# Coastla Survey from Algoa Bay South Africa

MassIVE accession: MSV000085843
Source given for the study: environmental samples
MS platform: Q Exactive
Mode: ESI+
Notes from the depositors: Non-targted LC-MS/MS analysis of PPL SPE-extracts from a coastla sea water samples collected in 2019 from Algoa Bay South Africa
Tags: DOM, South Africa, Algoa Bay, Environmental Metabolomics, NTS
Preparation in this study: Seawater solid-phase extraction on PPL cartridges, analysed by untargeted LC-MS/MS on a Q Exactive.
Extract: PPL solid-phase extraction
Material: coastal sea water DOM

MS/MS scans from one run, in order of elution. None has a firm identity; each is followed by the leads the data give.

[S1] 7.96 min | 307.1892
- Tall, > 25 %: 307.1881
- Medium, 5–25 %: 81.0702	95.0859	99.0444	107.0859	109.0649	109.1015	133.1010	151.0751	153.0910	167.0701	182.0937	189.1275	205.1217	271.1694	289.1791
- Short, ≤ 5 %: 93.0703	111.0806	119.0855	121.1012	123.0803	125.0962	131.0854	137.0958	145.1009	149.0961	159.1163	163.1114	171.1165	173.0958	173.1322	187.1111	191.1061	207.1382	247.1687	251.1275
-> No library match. Formula: undetermined. Mass differences fit H2O to 289.1791, 2 H2O to 271.1694, C4H8 to 251.1275, C2H4O2 to 247.1687. Low-mass fragments fit 173.1322 C13H17+, 149.0961 C10H13O+, 131.0854 C10H11+, 125.0962 C8H13O+, 123.0803 C8H11O+, 119.0855 C9H11+, 111.0806 C7H11O+, 109.1015 C8H13+, 109.0649 C7H9O+, 107.0859 C8H11+, 99.0444 C5H7O2+, 95.0859 C7H11+, 93.0703 C7H9+, 81.0702 C6H9+.

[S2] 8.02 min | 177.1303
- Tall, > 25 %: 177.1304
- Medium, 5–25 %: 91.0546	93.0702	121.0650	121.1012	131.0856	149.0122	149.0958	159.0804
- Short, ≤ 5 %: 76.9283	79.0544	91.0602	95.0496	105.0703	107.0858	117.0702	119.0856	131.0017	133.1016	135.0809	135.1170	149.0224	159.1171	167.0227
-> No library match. Formula: undetermined.

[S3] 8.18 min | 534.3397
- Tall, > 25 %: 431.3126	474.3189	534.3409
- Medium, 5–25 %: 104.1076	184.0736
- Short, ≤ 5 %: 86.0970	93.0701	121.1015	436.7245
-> Best ion formula, uncertain: C28H49NNaO7+.
Fragment ions: 86.0970: C5H12N+; 93.0701: C7H9+; 104.1076: C5H14NO+; 184.0736: C10H11NNaO+; 431.3126: C25H44NaO4+; 474.3189: C26H45NNaO5+; 534.3409: C28H49NNaO7+ (precursor)

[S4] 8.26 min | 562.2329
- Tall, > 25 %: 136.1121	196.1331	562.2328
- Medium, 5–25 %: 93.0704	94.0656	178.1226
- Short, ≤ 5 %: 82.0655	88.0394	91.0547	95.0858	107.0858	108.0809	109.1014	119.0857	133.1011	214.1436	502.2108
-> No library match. Tentative formulas, best first: C21H40NO16+, score 0.78; C34H32N3O5+, score 0.19. If C21H40NO16+: peaks explained: 196.1331 C11H18NO2+, 178.1226 C11H16NO+, 136.1121 C9H14N+, 94.0656 C6H8N+, 93.0704 C7H9+.

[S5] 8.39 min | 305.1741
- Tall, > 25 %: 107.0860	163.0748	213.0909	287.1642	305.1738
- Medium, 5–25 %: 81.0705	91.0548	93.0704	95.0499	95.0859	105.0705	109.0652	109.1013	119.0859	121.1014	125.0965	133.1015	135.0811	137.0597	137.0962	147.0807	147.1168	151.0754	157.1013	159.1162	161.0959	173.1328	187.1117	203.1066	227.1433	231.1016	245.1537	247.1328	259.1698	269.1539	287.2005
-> Ion formula C18H25O4+; adduct and structure open.
Fragment ions: 81.0705: C6H9+; 91.0548: C7H7+; 93.0704: C7H9+; 95.0499: C6H7O+; 95.0859: C7H11+; 105.0705: C8H9+; 107.0860: C8H11+; 109.0652: C7H9O+; 109.1013: C8H13+; 119.0859: C9H11+; 125.0965: C8H13O+; 135.0811: C9H11O+; 137.0597: C8H9O2+; 137.0962: C9H13O+; 147.0807: C10H11O+; 147.1168: C11H15+; 151.0754: C9H11O2+; 157.1013: C12H13+; 159.1162: C12H15+; 161.0959: C11H13O+; 163.0748: C10H11O2+; 173.1328: C13H17+; 187.1117: C13H15O+; 203.1066: C13H15O2+; 227.1433: C16H19O+; 231.1016: C14H15O3+; 245.1537: C16H21O2+; 247.1328: C15H19O3+; 259.1698: C17H23O2+; 269.1539: C18H21O2+; 287.1642: C18H23O3+; 305.1738: C18H25O4+ (precursor)

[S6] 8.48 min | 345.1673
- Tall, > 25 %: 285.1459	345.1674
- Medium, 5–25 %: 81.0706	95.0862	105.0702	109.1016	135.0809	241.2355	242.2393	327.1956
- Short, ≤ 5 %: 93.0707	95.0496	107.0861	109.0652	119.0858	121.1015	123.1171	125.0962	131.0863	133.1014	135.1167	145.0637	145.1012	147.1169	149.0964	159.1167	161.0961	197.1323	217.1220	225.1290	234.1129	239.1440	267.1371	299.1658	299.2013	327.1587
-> Likely formula C18H26O5 ([M+Na]+, ion C18H26NaO5+).
Fragment ions: 81.0706: C6H9+; 93.0707: C7H9+; 95.0496: C6H7O+; 95.0862: C7H11+; 105.0702: C8H9+; 107.0861: C8H11+; 109.0652: C7H9O+; 109.1016: C8H13+; 119.0858: C9H11+; 123.1171: C9H15+; 125.0962: C8H13O+; 131.0863: C10H11+; 135.0809: C9H11O+; 135.1167: C10H15+; 147.1169: C11H15+; 149.0964: C10H13O+; 159.1167: C12H15+; 161.0961: C11H13O+; 197.1323: C15H17+; 217.1220: C14H17O2+; 239.1440: C17H19O+; 285.1459: C16H22NaO3+; 345.1674: C18H26NaO5+ (precursor)

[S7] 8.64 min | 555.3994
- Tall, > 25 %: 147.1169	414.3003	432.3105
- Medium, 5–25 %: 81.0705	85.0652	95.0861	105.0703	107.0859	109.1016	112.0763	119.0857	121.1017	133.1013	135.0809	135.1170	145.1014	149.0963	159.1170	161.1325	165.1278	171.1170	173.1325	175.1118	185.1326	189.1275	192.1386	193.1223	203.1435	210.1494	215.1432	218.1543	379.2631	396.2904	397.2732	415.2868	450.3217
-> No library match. Formula: undetermined. Low-mass fragments fit 173.1325 C13H17+, 171.1170 C13H15+, 165.1278 C11H17O+, 161.1325 C12H17+, 159.1170 C12H15+, 149.0963 C10H13O+, 147.1169 C11H15+, 135.1170 C10H15+, 135.0809 C9H11O+, 119.0857 C9H11+, 112.0763 C6H10NO+, 109.1016 C8H13+, 107.0859 C8H11+, 105.0703 C8H9+, 95.0861 C7H11+, 85.0652 C5H9O+, 81.0705 C6H9+.

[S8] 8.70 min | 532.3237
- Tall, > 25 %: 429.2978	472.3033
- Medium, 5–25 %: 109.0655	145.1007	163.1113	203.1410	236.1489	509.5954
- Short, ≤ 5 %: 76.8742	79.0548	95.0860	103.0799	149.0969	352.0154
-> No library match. Tentative formulas, best first: C23H51NO10P+, score 0.29. Mass differences fit C2H4O2 to 472.3033.

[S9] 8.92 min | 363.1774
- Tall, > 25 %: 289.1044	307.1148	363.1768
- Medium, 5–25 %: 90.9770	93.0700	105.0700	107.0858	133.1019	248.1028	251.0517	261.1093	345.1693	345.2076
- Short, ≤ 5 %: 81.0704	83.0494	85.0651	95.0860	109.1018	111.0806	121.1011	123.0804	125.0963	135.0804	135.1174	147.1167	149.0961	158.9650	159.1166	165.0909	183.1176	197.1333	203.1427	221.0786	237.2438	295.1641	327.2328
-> Best ion formula, uncertain: C18H28NaO6+.
Fragment ions: 81.0704: C6H9+; 93.0700: C7H9+; 95.0860: C7H11+; 105.0700: C8H9+; 107.0858: C8H11+; 149.0961: C10H13O+; 159.1166: C12H15+; 221.0786: C10H14NaO4+; 261.1093: C13H18NaO4+; 289.1044: C14H18NaO5+; 307.1148: C14H20NaO6+; 363.1768: C18H28NaO6+ (precursor)

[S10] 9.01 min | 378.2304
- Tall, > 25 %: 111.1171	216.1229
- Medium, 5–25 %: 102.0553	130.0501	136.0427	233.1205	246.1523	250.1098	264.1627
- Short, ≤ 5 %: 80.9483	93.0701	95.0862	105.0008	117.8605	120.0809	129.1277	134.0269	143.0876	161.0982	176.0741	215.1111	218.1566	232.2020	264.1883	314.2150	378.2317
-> Likely formula C18H35NO5S ([M+H]+, ion C18H36NO5S+).
Fragment ions: 102.0553: C4H8NO2+; 111.1171: C8H15+; 130.0501: C5H8NO3+; 136.0427: C4H10NO2S+; 216.1229: C10H18NO4+; 233.1205: C11H21O3S+; 246.1523: C12H24NO2S+; 264.1627: C12H26NO3S+; 378.2317: C18H36NO5S+ (precursor)

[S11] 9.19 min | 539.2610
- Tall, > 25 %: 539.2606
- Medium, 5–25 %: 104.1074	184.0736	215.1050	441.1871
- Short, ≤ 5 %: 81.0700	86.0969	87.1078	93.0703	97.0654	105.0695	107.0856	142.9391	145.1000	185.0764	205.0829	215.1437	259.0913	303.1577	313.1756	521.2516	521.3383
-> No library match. Formula: undetermined. Mass differences fit H2O to 521.2516. Low-mass fragments fit 107.0856 C8H11+, 104.1074 C5H14NO+, 97.0654 C6H9O+, 93.0703 C7H9+, 86.0969 C5H12N+, 81.0700 C6H9+.

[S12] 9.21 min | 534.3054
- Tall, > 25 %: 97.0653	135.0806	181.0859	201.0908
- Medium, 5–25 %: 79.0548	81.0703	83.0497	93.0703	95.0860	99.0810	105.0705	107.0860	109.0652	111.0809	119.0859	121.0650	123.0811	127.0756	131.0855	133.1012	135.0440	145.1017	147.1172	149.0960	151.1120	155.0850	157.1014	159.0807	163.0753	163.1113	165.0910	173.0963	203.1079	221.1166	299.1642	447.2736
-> Likely formula C29H40O8 ([M+NH4]+, ion C29H44NO8+).
Fragment ions: 79.0548: C6H7+; 81.0703: C6H9+; 83.0497: C5H7O+; 93.0703: C7H9+; 95.0860: C7H11+; 97.0653: C6H9O+; 99.0810: C6H11O+; 105.0705: C8H9+; 107.0860: C8H11+; 109.0652: C7H9O+; 111.0809: C7H11O+; 119.0859: C9H11+; 121.0650: C8H9O+; 123.0811: C8H11O+; 127.0756: C7H11O2+; 131.0855: C10H11+; 135.0440: C8H7O2+; 135.0806: C9H11O+; 147.1172: C11H15+; 149.0960: C10H13O+; 151.1120: C10H15O+; 155.0850: C12H11+; 157.1014: C12H13+; 159.0807: C11H11O+; 163.0753: C10H11O2+; 163.1113: C11H15O+; 165.0910: C10H13O2+; 173.0963: C12H13O+; 181.0859: C10H13O3+; 201.0908: C13H13O2+; 203.1079: C13H15O2+; 221.1166: C13H17O3+; 299.1642: C19H23O3+; 447.2736: C26H39O6+

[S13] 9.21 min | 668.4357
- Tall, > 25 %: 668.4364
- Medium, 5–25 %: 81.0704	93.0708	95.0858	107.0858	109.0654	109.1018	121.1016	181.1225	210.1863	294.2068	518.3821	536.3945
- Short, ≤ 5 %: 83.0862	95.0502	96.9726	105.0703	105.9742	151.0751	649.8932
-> Best ion formula, uncertain: C36H62NO10+. This spectrum alone may not be enough to confirm it.
Fragment ions: 81.0704: C6H9+; 83.0862: C6H11+; 93.0708: C7H9+; 95.0502: C6H7O+; 95.0858: C7H11+; 105.0703: C8H9+; 107.0858: C8H11+; 109.0654: C7H9O+; 109.1018: C8H13+; 151.0751: C9H11O2+; 181.1225: C11H17O2+; 210.1863: C13H24NO+; 294.2068: C17H28NO3+; 536.3945: C31H54NO6+; 668.4364: C36H62NO10+ (precursor)

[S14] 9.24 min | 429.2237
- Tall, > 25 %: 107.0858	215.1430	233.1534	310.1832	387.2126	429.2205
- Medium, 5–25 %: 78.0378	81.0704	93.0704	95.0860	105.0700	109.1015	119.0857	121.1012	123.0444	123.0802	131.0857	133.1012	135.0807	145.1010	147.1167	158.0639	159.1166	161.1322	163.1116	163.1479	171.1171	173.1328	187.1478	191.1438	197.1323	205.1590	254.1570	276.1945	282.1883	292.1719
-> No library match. Formula: undetermined. Low-mass fragments fit 173.1328 C13H17+, 171.1171 C13H15+, 163.1479 C12H19+, 163.1116 C11H15O+, 147.1167 C11H15+, 135.0807 C9H11O+, 131.0857 C10H11+, 123.0802 C8H11O+, 123.0444 C7H7O2+, 119.0857 C9H11+, 109.1015 C8H13+, 107.0858 C8H11+, 105.0700 C8H9+, 95.0860 C7H11+, 93.0704 C7H9+, 81.0704 C6H9+.

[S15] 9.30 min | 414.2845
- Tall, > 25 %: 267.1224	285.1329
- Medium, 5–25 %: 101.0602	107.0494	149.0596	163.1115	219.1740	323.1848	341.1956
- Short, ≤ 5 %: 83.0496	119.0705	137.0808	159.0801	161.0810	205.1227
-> Ion formula C22H40NO6+; adduct and structure open. Some main peaks are unassigned, so the spectrum may be mixed.

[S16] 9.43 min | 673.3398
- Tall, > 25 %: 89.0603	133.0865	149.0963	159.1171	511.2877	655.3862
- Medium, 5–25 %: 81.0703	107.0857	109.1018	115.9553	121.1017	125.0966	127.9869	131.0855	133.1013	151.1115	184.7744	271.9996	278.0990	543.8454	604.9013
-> Best ion formula, uncertain: C31H54NaO14+.
Fragment ions: 81.0703: C6H9+; 89.0603: C4H9O2+; 107.0857: C8H11+; 109.1018: C8H13+; 125.0966: C8H13O+; 131.0855: C10H11+; 149.0963: C10H13O+; 151.1115: C10H15O+; 159.1171: C12H15+; 511.2877: C25H44NaO9+
